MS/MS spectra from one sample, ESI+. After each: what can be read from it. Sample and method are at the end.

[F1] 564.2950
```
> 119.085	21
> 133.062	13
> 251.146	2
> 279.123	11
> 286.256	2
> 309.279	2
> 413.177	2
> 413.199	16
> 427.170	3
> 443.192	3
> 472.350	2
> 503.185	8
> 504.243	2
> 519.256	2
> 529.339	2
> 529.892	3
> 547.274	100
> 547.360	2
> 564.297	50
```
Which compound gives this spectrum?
Ion formula probably C33H42NO7+. This scan alone may not settle the call. Retention 86 s.

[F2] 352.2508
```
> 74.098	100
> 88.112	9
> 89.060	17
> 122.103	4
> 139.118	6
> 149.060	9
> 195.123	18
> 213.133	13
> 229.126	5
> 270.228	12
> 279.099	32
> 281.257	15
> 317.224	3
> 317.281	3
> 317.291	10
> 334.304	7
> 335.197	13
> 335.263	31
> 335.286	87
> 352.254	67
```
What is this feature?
Fragments with one fitting formula: 89.060 C4H9O2+, 88.112 C5H14N+. Commonly read as 89.060 (polyethylene glycol unit), though other structures fit. No confident formula. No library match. Retention 68 s.

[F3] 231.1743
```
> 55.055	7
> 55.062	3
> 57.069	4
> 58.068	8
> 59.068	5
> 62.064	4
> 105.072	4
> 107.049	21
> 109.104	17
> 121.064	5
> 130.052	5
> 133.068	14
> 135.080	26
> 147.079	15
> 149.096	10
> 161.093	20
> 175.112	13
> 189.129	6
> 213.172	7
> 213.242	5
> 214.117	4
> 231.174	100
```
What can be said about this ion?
Ion formula probably C16H23O+. This ion alone may not settle the call. Retention 69 s.

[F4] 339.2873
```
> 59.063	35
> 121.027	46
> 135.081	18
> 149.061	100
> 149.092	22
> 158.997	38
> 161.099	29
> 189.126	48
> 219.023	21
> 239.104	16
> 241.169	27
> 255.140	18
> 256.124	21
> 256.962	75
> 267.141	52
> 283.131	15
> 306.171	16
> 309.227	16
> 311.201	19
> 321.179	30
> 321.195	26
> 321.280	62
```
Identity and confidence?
Fragments with one fitting formula: 135.081 C9H11O+. No confident formula. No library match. Retention 75 s.

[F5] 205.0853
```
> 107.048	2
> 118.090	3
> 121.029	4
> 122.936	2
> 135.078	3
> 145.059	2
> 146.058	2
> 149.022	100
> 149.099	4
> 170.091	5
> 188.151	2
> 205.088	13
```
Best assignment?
Composition C12H13O3+; not identified further. This scan alone may not settle the call. Retention 80 s.

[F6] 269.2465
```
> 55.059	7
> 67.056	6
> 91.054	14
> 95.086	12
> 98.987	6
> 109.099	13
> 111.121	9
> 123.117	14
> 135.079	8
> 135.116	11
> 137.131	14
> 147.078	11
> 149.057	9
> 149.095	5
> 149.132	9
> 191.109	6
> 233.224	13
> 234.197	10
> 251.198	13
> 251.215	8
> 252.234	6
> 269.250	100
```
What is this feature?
Fragments with one fitting formula: 123.117 C9H15+, 95.086 C7H11+. No confident formula. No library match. Retention 62 s.

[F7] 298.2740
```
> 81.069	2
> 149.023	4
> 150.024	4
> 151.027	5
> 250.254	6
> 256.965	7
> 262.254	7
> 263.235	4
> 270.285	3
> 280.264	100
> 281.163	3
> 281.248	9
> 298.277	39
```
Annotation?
Likely formula C18H35NO2 ([M+H]+, ion C18H36NO2+). Retention 77 s.
Peak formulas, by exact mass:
- 298.277: C18H36NO2+ precursor
- 281.248: C18H33O2+ loss of NH3
- 280.264: C18H34NO+ loss of H2O
- 262.254: C18H32N+ loss of 2 H2O

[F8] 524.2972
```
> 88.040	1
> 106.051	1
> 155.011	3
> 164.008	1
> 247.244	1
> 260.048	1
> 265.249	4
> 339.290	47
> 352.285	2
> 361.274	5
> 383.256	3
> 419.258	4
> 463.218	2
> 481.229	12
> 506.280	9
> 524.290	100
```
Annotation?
No confident formula. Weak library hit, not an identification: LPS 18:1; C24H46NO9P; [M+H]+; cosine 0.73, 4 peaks. Retention 81 s.

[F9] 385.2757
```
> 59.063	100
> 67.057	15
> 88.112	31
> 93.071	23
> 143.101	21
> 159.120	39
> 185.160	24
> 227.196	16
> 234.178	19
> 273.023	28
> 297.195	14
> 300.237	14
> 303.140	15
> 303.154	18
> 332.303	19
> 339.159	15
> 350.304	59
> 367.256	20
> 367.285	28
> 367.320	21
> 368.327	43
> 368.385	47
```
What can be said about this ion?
Fragments with one fitting formula: 93.071 C7H9+, 88.112 C5H14N+. No confident formula. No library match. Retention 75 s.

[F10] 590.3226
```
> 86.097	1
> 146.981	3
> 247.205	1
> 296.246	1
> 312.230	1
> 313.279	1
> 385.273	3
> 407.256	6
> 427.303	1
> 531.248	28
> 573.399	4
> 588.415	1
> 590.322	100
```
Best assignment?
Tentatively the lipid LPC 22:6 (C30H50NO7P, [M+Na]+). Retention 69 s.
Peak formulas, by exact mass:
- 590.322: C30H50NNaO7P+ precursor
- 531.248: C27H41NaO7P+ loss of C3H9N
- 146.981: C2H5NaO4P+

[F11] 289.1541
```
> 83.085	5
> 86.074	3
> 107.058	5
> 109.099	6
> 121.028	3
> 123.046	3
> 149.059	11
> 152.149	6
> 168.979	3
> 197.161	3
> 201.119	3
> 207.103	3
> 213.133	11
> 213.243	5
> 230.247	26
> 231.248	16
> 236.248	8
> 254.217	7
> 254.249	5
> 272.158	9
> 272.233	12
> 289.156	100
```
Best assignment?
Mass differences fit C8H13NO5 to 86.074. Fragments with one fitting formula: 83.085 C6H11+. No confident formula. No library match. Retention 70 s.

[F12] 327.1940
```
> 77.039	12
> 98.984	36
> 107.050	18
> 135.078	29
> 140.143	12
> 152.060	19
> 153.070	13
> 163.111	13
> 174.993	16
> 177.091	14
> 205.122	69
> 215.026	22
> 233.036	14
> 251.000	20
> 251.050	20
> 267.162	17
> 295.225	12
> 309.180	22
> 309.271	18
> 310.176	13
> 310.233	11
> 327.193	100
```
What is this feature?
Ion formula probably C21H27O3+. This scan alone may not settle the call. Retention 85 s.

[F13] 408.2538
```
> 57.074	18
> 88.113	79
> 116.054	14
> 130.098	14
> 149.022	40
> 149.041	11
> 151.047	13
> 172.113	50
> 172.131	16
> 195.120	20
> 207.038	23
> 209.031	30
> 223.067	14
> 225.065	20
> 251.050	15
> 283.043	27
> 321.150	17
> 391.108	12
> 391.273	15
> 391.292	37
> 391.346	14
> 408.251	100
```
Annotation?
Ion formula probably C26H34NO3+. Retention 83 s.

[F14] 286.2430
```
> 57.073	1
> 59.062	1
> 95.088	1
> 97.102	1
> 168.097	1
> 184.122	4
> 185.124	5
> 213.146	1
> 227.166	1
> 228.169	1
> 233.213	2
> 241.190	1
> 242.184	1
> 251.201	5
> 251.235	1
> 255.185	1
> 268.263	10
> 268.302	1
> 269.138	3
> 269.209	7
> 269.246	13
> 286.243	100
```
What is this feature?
No confident formula. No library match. Retention 82 s.

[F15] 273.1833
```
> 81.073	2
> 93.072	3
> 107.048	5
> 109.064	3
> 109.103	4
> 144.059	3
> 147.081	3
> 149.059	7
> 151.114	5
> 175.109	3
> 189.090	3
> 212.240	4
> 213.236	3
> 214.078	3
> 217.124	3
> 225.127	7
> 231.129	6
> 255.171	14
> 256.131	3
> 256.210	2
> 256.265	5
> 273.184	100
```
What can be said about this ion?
Composition C18H25O2+; not identified further. This scan alone may not settle the call. Retention 67 s.

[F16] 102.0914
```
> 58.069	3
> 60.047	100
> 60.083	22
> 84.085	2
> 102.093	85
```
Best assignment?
Ion formula probably C5H12NO+. Retention 85 s.

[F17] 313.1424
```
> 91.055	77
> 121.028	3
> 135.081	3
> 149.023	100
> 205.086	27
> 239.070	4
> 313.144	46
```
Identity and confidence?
Likely Benzyl butyl phthalate, CCCCOC(=O)c1ccccc1C(=O)OCc1ccccc1 or a close isomer (C19H20O4, [M+H]+). Retention 62 s.
Peak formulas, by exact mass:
- 313.144: C19H21O4+ precursor
- 239.070: C15H11O3+ loss of C4H10O
- 205.086: C12H13O3+ loss of C7H8O
- 149.023: C8H5O3+ loss of C11H16O
Structure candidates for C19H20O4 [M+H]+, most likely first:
- 0.72 Benzyl butyl phthalate, CCCCOC(=O)c1ccccc1C(=O)OCc1ccccc1
- 0.28 other

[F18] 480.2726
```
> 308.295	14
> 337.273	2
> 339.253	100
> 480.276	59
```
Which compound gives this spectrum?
Mass differences fit C2H8NO4P to 339.253. Ranked ion formulas (unconfirmed): C22H43NO8P+ 0.57. If right, neutral C22H42NO8P, [M+H]+. Assuming C22H43NO8P+: fragments: 339.253 C20H35O4+, 308.295 C20H38NO+. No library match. Retention 76 s.

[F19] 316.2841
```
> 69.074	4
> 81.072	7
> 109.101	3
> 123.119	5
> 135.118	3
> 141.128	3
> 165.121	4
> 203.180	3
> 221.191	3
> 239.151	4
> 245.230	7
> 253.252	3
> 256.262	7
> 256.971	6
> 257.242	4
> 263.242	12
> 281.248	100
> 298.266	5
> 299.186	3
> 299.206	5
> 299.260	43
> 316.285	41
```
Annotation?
Likely formula C18H34O3 ([M+NH4]+, ion C18H38NO3+). This scan alone may not settle the call. Retention 65 s.
Peak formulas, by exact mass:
- 316.285: C18H38NO3+ precursor
- 281.248: C18H33O2+ loss of H2O + NH3
- 256.262: C16H34NO+ loss of C2H4O2
Structure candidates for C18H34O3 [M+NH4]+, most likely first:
- 0.10 12-Oxooctadecanoic acid, CCCCCCC(=O)CCCCCCCCCCC(=O)O
- 0.09 9-Oxooctadecanoic acid, CCCCCCCCCC(=O)CCCCCCCC(=O)O
- 0.08 10-Oxooctadecanoic acid, CCCCCCCCC(=O)CCCCCCCCC(=O)O
- 0.03 8-oxo-octadecanoic acid, CCCCCCCCCCC(=O)CCCCCCC(=O)O
- 0.70 other

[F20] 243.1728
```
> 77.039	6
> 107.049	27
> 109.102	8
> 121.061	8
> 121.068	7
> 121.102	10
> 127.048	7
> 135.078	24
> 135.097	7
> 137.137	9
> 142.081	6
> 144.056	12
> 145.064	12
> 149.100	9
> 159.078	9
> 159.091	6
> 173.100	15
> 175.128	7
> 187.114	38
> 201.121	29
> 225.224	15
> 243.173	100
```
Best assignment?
Fragments with one fitting formula: 121.102 C9H13+, 109.102 C8H13+, 107.049 C7H7O+, 77.039 C6H5+. No confident formula. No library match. Retention 67 s.

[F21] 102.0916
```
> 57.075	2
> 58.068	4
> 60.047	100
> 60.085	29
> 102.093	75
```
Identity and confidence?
Ion formula probably C5H12NO+. Retention 64 s.

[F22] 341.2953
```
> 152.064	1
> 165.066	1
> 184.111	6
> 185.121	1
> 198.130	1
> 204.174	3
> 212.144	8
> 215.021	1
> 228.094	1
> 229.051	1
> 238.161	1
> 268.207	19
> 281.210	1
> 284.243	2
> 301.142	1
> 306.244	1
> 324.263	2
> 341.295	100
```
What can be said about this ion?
Ranked ion formulas (unconfirmed): C23H37N2+ 0.68. If right, neutral C23H36N2, [M+H]+. Assuming C23H37N2+: peaks explained: 268.207 C19H26N+, 212.144 C15H18N+, 204.174 C14H22N+, 184.111 C13H14N+. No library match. Retention 65 s.

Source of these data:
Species: Mus musculus
Strain: C57BL/6
Treatment: high-fat diet plus streptozotocin
Material: dorsal root ganglia
Time: 24 weeks of age
Study: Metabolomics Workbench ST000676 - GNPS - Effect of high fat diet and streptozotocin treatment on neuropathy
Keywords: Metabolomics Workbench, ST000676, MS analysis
